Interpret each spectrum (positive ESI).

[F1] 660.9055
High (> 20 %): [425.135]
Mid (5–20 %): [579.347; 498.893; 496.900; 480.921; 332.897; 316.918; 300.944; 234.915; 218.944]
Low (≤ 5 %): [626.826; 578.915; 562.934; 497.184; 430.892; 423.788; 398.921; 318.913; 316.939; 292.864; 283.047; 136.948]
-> Reads as inorganic or metal-containing ion. Retention time: 0.5 min.

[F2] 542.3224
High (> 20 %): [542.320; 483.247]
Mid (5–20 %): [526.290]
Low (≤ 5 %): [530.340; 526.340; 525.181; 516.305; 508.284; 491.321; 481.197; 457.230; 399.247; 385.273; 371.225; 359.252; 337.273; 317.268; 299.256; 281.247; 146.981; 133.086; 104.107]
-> A weak lead: LPC 18:2, C26H50NO7P, [M+Na]+. Retention time: 1.3 min.
Peaks: 542.320 C26H50NNaO7P+ precursor; 526.290 C25H46NNaO7P+ (CH4 lost); 483.247 C23H41NaO7P+ (C3H9N lost); 457.230 C21H39NaO7P+ (C5H11N lost); 385.273 C25H37O3+; 337.273 C21H37O3+; 146.981 C2H5NaO4P+

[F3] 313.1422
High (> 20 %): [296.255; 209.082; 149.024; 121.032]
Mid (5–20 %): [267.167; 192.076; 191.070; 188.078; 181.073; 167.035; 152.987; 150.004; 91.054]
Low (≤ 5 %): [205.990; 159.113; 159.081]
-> C19H21O4+; most likely C19H20O4 as [M+H]+. No structure assigned. Retention time: 1.2 min.

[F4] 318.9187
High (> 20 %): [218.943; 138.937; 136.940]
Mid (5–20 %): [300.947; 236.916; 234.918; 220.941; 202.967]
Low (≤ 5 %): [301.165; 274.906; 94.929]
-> Reads as inorganic or metal-containing ion. Retention time: 0.4 min.

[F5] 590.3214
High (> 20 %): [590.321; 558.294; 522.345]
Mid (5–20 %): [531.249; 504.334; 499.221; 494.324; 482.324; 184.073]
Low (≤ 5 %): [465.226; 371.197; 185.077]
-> Best ion formula, uncertain: C30H50NNaO7P+. Another ion of the same compound would help confirm this. Retention time: 1.3 min.
Peaks: 590.321 C30H50NNaO7P+ precursor; 558.294 C29H46NNaO6P+ (CH4O lost); 531.249 C27H41NaO7P+ (C3H9N lost)

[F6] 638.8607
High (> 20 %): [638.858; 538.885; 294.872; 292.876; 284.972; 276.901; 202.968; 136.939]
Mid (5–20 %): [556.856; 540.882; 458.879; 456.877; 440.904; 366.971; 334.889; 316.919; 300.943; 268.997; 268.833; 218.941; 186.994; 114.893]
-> Reads as inorganic or metal-containing ion. Retention time: 0.4 min.

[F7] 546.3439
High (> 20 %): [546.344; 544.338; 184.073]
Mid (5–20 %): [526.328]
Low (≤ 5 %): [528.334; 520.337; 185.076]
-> Best ion formula, uncertain: C28H51NO7P+. What was isolated is the M+2 isotope of that ion. Retention time: 1.3 min.

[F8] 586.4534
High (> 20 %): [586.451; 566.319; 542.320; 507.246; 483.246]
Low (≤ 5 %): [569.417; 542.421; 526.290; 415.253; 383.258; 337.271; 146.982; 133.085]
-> Best ion formula, uncertain: C29H64NO10+. This scan alone may not settle the call. Much of the strong signal is not assigned to this ion. Retention time: 1.3 min.

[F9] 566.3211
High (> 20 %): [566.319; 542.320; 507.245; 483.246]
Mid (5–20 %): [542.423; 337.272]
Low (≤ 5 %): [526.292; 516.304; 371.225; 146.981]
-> Composition C28H50NNaO7P+; not identified further. Retention time: 1.3 min.

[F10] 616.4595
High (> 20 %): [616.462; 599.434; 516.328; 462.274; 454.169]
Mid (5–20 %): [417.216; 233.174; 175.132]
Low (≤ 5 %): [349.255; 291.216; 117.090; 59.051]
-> Best ion formula, uncertain: C30H66NO11+. This scan alone may not settle the call. Much of the strong signal is not assigned to this ion. Retention time: 0.6 min.

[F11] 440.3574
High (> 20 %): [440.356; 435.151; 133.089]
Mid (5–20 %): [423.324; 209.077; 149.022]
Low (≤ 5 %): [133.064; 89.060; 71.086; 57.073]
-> Composition C22H50NO7+; not identified further. This scan alone may not settle the call. Much of the strong signal is not assigned to this ion. Retention time: 1.2 min.

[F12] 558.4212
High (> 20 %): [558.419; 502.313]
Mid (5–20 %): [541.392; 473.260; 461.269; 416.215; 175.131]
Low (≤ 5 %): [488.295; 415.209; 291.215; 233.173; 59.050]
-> Best ion formula, uncertain: C27H60NO10+. Much of the strong signal is not assigned to this ion. Retention time: 0.6 min.

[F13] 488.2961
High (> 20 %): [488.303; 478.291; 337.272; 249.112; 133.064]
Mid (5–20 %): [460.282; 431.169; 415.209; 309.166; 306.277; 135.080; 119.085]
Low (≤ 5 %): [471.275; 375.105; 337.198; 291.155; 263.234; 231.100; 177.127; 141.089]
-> Low-mass fragments fit 135.080 C9H11O+, 119.085 C9H11+. No formula scored well. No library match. Retention time: 1.3 min.

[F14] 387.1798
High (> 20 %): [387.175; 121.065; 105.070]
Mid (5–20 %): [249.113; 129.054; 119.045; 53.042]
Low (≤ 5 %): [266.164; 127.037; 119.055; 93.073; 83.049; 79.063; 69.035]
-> C22H27O6+; most likely C22H26O6 as [M+H]+. No structure assigned. Retention time: 0.5 min.
Possible structures for C22H26O6 [M+H]+ (probability): 51% Cc1ccc(C2OC3COC(c4ccc(C)cc4)OC3C(C(O)CO)O2)cc1; 5% Cc1ccc(C2OCC(C3OC(c4ccc(C)cc4)OC3C(O)CO)O2)cc1; 4% Cc1ccc(C2OCC(C(O)C(O)C3COC(c4ccc(C)cc4)O3)O2)cc1; 40% none of these
Peaks: 387.175 C22H27O6+ precursor; 249.113 C14H17O4+; 129.054 C6H9O3+; 121.065 C8H9O+; 105.070 C8H9+

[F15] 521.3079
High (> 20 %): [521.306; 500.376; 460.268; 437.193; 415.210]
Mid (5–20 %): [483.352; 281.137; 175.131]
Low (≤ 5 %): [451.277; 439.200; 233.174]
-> Best ion formula, uncertain: C24H50KO9+. This scan alone may not settle the call. Much of the strong signal is not assigned to this ion. Retention time: 0.5 min.

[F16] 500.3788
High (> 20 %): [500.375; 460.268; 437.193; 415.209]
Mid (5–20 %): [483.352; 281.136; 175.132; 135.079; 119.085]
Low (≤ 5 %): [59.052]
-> Composition C24H54NO9+; not identified further. This scan alone may not settle the call. Much of the strong signal is not assigned to this ion. Retention time: 0.5 min.

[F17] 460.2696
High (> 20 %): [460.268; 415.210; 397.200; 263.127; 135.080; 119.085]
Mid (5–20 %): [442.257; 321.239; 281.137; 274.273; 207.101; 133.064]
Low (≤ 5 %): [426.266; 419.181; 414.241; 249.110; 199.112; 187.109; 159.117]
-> Best ion formula, uncertain: C26H38NO6+. Possibly formed in the source. Retention time: 1.1 min.
Peaks: 460.268 C26H38NO6+ precursor; 442.257 C26H36NO5+ (H2O lost); 415.210 C24H31O6+ (C2H7N lost); 397.200 C24H29O5+ (C2H9NO lost); 281.137 C15H21O5+; 263.127 C15H19O4+; 207.101 C12H15O3+; 135.080 C9H11O+; 133.064 C9H9O+; 119.085 C9H11+

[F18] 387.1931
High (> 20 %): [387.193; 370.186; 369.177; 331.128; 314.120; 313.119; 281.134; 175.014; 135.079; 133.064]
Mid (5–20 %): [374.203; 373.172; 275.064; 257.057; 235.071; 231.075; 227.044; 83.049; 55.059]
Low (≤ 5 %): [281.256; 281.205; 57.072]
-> Low-mass fragments fit 83.049 C5H7O+. No formula scored well. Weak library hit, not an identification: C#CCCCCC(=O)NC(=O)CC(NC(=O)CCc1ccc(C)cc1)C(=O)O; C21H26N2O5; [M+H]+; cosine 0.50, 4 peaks. Retention time: 0.8 min.

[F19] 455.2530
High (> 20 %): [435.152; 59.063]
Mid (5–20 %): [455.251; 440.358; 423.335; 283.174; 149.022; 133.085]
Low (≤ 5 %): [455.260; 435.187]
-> Best ion formula, uncertain: C26H35N2O5+. Another ion of the same compound would help confirm this. Much of the strong signal is not assigned to this ion. Retention time: 1.2 min.

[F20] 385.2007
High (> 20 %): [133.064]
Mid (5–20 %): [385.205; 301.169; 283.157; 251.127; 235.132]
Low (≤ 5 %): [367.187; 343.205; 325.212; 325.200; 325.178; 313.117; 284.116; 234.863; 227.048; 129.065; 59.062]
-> C23H29O5+; most likely C23H28O5 as [M+H]+. No structure assigned. This scan alone may not settle the call. Retention time: 1.1 min.
Peaks: 385.205 C23H29O5+ precursor; 251.127 C14H19O4+; 235.132 C14H19O3+; 133.064 C9H9O+

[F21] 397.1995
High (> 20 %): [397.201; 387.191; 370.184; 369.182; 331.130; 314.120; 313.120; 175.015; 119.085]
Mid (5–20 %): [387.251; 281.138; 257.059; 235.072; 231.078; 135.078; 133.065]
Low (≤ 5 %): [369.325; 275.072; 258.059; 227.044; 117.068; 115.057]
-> Composition C24H29O5+; not identified further. This scan alone may not settle the call. Retention time: 0.8 min.
Possible structures for C24H30O6 [M+H-H2O]+ (probability): 17% Dimethyldibenzylidene sorbitol, Cc1ccc(C2OC3COC(c4ccc(C)c(C)c4)OC3C(C(O)CO)O2)cc1C; 6% Cc1ccc(C)c(C2OC3COC(c4cc(C)ccc4C)OC3C(C(O)CO)O2)c1; 77% none of these
Peaks: 397.201 C24H29O5+ precursor; 331.130 C22H19O3+ (C2H10O2 lost); 313.120 C22H17O2+ (C2H12O3 lost); 281.138 C15H21O5+; 133.065 C9H9O+; 119.085 C9H11+

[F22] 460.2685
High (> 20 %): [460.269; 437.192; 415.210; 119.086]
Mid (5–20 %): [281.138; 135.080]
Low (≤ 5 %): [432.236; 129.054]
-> Best ion formula, uncertain: C26H38NO6+. Retention time: 0.5 min.
Peaks: 460.269 C26H38NO6+ precursor; 432.236 C24H34NO6+ (C2H4 lost); 415.210 C24H31O6+ (C2H7N lost); 281.138 C15H21O5+; 135.080 C9H11O+; 119.086 C9H11+

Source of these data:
Species: Homo sapiens
Material: plasma
Data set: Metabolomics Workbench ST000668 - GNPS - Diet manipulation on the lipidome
